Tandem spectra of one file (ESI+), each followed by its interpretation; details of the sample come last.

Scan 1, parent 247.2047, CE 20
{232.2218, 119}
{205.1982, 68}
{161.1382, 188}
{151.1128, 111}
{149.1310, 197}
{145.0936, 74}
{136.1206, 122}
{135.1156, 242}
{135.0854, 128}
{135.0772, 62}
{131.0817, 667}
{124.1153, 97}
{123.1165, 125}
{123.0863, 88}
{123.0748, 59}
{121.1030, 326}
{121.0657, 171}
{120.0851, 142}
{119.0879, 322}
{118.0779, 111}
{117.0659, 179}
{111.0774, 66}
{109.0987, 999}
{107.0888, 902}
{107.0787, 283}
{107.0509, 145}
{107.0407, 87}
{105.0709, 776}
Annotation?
Composition C17H27O+; not identified further. A better scan would help confirm this. Some main peaks are unassigned, so the spectrum may be mixed. Observed at 1.2 min.

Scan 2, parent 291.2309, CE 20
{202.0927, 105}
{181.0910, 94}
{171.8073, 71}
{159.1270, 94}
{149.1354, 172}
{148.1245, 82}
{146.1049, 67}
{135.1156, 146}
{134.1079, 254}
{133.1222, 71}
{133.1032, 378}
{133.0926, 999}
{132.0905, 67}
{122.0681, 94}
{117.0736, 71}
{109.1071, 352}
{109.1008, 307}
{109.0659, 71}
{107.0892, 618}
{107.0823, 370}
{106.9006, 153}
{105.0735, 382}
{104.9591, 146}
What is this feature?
Composition C19H31O2+; not identified further. A better scan would help confirm this. Some main peaks are unassigned, so the spectrum may be mixed. Observed at 1.2 min.

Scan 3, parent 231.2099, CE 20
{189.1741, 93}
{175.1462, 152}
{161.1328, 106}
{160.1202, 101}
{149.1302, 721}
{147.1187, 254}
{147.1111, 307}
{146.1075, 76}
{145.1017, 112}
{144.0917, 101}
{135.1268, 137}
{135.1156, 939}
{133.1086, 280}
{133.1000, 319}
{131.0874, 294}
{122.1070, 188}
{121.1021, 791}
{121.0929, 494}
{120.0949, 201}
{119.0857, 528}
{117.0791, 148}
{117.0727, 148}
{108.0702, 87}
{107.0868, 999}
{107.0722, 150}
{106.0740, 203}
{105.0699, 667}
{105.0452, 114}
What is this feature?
Ion formula probably C17H27+. Another ion of the same compound would help confirm this. Observed at 1.2 min.

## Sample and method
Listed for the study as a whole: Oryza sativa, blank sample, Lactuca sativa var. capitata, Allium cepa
Mass spectrometer: Waters Xevo G2 Q-Tof
Run details: organism: Persea americana; tissue: seed
Data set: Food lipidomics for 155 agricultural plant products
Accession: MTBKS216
